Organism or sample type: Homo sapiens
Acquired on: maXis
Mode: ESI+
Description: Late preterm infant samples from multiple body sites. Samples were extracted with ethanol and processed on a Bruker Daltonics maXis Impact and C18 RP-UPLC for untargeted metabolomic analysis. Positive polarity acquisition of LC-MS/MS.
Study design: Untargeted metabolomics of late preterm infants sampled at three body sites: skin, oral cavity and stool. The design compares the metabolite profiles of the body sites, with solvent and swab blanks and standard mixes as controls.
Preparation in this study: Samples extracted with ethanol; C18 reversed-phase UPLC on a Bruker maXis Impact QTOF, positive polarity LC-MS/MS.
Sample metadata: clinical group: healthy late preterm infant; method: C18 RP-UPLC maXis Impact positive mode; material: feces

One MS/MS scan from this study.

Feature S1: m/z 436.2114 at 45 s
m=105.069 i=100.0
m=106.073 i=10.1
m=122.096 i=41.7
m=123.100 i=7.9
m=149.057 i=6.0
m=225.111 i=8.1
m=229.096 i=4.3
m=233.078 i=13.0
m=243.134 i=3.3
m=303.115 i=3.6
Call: Ranked ion formulas (unconfirmed): C21H30N3O7+ (93% of fragment height).
